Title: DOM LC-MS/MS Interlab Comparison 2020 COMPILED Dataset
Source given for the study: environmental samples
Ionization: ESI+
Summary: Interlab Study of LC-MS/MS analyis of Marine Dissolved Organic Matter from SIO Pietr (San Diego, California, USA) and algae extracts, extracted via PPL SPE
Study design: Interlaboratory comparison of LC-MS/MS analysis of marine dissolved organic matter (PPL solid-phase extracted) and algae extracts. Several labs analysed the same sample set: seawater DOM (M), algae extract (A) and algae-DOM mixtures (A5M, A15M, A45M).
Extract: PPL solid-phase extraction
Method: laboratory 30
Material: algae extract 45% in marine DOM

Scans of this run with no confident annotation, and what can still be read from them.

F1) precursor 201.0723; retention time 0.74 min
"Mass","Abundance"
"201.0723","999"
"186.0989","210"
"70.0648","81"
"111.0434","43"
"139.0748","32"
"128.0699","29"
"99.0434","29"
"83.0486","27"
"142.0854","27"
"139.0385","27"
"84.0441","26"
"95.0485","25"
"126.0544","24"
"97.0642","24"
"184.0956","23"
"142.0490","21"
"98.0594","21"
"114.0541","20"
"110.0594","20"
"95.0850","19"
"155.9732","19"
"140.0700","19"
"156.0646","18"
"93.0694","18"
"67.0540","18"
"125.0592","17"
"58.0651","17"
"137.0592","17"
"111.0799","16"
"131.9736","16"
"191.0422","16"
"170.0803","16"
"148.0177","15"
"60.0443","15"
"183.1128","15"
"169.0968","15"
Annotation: Small ions: 156.0646 C7H10NO3+, 142.0490 C6H8NO3+, 128.0699 C6H10NO2+, 126.0544 C6H8NO2+, 110.0594 C6H8NO+, 98.0594 C5H8NO+.

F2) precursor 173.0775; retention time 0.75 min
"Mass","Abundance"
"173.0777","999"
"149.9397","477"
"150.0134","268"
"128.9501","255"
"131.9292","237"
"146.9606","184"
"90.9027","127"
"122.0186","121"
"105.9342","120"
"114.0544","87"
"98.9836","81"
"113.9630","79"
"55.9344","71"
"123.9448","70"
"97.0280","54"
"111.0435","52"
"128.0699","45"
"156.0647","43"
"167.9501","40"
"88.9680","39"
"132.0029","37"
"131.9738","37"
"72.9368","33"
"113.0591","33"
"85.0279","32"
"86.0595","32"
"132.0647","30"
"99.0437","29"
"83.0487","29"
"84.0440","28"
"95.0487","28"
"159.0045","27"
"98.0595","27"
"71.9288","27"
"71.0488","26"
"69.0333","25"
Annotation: Peaks explained: 113.0591 C6H9O2+, 99.0437 C5H7O2+, 85.0279 C4H5O2+, 83.0487 C5H7O+. Best ion formula, uncertain: C6H14NaO4+. Some main peaks are unassigned, so the spectrum may be mixed.

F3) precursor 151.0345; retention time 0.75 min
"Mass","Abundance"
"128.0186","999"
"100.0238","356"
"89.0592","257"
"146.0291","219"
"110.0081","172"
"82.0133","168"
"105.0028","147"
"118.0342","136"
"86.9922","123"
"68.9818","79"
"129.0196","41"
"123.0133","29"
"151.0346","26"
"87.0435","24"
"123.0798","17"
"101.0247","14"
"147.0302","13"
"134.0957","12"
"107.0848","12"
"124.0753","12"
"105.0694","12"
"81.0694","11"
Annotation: Probably not a sample metabolite as such: magnesium adduct ion, MgC5H7N2O2+. A better scan would help confirm this. Confidence 0.77.

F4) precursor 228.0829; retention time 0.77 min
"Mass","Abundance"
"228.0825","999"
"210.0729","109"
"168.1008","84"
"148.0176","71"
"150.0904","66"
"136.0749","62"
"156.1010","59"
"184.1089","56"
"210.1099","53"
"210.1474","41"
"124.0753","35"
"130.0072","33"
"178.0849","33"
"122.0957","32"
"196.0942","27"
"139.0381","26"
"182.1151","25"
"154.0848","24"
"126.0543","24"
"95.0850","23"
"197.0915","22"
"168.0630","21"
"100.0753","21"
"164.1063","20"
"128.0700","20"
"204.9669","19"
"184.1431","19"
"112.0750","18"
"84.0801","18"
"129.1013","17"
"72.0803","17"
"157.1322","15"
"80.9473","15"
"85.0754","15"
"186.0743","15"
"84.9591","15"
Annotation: Neutral losses: H2O to 210.0729, C2H4O2 to 168.0630. Best ion formula, uncertain: C8H15NNaO5+. A better scan would help confirm this.

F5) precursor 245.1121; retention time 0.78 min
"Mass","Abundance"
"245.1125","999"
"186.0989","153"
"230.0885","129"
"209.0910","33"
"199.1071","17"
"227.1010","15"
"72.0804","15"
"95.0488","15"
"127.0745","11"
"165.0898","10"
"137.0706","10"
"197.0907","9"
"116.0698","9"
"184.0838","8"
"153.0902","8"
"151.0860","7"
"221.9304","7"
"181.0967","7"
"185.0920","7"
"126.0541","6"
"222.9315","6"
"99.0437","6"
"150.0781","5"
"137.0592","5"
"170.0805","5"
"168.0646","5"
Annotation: Neutral losses: 2 H2O to 209.0910, CH2O2 to 199.1071. Likely Palythine, COC1=C(NCC(=O)O)CC(O)(CO)CC1=N (C10H16N2O5, [M+H]+). Likely class: Carboxylic acids and derivatives. Confidence 0.77.
Ranked candidates for C10H16N2O5 [M+H]+: Palythine, COC1=C(NCC(=O)O)CC(O)(CO)CC1=N: 0.77; something else: 0.23

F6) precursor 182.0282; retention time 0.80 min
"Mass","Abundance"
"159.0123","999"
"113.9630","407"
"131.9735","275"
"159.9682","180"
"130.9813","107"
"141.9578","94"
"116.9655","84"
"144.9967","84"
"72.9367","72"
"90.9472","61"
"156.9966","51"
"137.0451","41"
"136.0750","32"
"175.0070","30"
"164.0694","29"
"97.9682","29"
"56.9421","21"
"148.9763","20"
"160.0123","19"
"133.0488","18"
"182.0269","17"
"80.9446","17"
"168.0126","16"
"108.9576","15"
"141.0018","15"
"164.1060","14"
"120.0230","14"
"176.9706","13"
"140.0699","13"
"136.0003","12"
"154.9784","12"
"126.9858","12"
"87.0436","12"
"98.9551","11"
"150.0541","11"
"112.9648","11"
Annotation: Likely inorganic or metal-containing ion. A better scan would help confirm this. Confidence 0.78.

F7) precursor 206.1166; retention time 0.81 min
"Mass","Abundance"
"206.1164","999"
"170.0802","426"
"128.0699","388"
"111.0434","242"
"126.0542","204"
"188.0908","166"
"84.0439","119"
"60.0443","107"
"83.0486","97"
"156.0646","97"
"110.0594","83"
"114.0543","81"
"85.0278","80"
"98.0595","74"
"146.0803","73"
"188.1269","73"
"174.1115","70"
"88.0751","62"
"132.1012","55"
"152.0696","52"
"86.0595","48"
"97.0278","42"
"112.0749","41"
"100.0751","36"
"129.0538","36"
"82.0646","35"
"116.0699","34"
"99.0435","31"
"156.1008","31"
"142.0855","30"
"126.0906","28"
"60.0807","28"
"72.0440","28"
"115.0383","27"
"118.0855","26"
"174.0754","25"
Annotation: Neutral losses: C6H6 to 128.0699. Fragment formulas: 128.0699 C6H10NO2+, 111.0434 C6H7O2+. Composition C12H16NO2+; not identified further. Confidence 0.97.

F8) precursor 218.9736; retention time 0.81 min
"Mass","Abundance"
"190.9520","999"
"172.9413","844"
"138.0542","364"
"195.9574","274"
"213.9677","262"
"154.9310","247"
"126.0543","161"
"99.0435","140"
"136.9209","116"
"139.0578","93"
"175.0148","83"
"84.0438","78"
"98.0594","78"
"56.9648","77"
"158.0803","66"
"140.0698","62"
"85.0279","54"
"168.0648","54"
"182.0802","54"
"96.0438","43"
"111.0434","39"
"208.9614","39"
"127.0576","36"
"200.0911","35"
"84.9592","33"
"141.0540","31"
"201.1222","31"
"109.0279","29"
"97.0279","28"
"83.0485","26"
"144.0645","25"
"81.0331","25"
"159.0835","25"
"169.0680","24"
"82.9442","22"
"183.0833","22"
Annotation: Likely inorganic or metal-containing ion. A better scan would help confirm this. Confidence 0.78.

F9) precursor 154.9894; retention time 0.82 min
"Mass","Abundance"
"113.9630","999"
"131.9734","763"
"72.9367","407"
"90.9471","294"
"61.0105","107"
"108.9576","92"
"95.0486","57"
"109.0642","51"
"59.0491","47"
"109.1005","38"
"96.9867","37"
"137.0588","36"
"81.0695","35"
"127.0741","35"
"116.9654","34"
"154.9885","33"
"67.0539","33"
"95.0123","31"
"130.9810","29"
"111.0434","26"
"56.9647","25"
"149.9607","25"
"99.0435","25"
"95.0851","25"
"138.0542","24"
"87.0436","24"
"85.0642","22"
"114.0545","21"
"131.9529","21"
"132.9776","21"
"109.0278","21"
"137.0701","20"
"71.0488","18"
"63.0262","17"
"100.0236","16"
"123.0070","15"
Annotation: Likely inorganic or metal-containing ion. Confidence 0.80.

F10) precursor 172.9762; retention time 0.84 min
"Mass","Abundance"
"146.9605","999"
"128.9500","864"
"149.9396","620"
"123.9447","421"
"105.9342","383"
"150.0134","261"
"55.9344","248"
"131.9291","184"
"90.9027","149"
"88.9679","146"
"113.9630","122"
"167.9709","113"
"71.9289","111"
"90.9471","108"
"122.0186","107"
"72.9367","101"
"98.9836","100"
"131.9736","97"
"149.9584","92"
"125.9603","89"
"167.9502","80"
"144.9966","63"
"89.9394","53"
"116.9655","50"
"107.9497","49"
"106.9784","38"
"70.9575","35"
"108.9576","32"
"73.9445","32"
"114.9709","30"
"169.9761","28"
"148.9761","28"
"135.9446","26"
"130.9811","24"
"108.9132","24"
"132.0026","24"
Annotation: Likely inorganic or metal-containing ion. Confidence 0.80.

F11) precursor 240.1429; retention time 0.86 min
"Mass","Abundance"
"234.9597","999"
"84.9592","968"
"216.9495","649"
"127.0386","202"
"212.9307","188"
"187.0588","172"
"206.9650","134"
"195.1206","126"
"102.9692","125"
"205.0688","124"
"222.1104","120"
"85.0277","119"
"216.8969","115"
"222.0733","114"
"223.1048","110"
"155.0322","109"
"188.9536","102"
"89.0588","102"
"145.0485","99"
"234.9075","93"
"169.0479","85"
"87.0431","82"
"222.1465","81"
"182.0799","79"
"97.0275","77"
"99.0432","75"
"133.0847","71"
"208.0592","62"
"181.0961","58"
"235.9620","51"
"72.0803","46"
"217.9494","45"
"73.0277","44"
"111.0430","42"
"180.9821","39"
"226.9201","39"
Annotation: Neutral losses: CH3NO to 195.1206. Best ion formula, uncertain: C9H22NO6+. The call may need more than this one scan.

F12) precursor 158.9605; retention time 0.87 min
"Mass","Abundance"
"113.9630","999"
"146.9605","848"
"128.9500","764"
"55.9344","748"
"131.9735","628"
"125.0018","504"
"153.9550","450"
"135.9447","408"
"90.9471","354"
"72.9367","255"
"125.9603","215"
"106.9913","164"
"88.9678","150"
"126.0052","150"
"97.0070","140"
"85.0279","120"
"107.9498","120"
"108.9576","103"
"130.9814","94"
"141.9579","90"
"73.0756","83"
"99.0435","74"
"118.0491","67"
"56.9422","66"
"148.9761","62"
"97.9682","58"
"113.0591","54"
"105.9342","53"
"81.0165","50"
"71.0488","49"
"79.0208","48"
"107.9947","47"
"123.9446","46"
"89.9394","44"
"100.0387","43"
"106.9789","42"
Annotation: Likely inorganic or metal-containing ion. Confidence 0.80.

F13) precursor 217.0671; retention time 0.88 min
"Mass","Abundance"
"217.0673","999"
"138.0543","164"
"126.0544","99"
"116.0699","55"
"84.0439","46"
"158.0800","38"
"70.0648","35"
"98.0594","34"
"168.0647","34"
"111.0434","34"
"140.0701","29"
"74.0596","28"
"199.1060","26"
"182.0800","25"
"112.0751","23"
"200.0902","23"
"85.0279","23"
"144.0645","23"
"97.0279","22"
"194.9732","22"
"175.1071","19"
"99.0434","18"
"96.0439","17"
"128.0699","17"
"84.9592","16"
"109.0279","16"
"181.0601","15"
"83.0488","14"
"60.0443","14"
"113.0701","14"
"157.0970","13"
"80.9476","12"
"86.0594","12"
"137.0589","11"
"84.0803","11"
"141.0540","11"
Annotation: Small ions: 144.0645 C6H10NO3+, 140.0701 C7H10NO2+, 138.0543 C7H8NO2+, 126.0544 C6H8NO2+, 112.0751 C6H10NO+, 98.0594 C5H8NO+, 96.0439 C5H6NO+, 84.0439 C4H6NO+. Often a marker: 84.0439 (glutamate or glutamine fragment); isomers are possible.

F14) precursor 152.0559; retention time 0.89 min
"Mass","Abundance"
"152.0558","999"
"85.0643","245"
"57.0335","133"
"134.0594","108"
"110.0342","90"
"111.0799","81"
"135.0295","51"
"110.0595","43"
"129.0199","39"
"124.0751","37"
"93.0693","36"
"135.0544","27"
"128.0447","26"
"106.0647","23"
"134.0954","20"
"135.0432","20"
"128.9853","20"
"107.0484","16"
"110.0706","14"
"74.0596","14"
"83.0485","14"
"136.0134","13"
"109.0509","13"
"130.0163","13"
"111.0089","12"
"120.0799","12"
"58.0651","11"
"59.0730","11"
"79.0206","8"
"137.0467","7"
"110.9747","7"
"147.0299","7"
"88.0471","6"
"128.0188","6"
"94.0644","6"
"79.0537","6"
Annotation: Neutral losses: NH3 to 135.0295. Composition C5H6N5O+; not identified further. A better scan would help confirm this.

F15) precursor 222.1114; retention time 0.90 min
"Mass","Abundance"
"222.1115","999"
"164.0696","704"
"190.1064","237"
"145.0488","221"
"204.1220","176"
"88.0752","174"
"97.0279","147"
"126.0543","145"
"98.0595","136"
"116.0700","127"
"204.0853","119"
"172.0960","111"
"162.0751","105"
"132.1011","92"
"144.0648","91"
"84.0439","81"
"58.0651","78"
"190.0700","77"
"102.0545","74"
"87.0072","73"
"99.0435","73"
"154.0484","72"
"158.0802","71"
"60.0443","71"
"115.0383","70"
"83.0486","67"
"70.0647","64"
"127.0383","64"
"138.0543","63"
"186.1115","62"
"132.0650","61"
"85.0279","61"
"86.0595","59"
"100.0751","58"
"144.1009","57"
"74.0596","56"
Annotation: Neutral losses: C5H8 to 154.0484, C6H6 to 144.0648. Main product ions: 164.0696 C9H10NO2+, 88.0752 C4H10NO+. Best ion formula, uncertain: C12H16NO3+. Confidence 0.51.

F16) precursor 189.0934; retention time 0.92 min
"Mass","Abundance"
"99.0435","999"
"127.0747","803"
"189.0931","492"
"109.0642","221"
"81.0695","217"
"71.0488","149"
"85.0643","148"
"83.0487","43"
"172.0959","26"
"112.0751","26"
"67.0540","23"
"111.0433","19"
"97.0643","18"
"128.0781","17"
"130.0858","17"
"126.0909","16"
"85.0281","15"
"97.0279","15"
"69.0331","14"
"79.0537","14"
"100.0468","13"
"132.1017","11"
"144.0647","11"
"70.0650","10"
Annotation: Fragment formulas: 127.0747 C7H11O2+, 109.0642 C7H9O+, 99.0435 C5H7O2+, 81.0695 C6H9+. Best ion formula, uncertain: C9H17O2S+. Confidence 0.75.
